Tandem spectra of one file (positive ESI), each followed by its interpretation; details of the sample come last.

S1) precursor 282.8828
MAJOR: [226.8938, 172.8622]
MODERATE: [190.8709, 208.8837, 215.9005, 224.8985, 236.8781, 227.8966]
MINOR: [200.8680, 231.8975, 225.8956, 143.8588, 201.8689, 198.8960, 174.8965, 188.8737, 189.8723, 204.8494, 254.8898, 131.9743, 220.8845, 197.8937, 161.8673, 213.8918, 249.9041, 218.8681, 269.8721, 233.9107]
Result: Likely inorganic or metal-containing ion. Observed at 748 s.

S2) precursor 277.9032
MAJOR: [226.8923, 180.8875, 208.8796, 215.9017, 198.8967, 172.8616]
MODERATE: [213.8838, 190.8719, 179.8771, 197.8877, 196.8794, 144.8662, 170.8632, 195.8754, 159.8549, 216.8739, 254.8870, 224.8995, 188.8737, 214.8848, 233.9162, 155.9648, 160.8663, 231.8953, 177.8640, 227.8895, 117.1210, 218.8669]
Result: Likely inorganic or metal-containing ion. A better scan would help confirm this. Observed at 742 s.

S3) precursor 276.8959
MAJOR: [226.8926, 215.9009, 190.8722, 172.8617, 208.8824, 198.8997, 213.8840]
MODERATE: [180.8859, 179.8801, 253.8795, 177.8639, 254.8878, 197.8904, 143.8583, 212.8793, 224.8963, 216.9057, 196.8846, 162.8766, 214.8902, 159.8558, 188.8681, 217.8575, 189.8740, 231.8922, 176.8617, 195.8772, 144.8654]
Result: Likely inorganic or metal-containing ion. Observed at 750 s.

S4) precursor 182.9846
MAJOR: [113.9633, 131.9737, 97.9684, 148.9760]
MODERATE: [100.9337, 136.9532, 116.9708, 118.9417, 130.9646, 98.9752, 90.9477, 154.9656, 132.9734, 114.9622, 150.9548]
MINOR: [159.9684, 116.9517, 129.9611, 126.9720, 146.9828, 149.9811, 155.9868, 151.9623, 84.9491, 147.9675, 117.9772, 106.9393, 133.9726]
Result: Likely inorganic or metal-containing ion. Observed at 750 s.

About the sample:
Mass spectrometer: impact
Study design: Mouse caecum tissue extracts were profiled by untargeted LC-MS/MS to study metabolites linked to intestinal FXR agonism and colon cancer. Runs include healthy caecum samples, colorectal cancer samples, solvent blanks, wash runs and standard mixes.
Run type: blank
Method: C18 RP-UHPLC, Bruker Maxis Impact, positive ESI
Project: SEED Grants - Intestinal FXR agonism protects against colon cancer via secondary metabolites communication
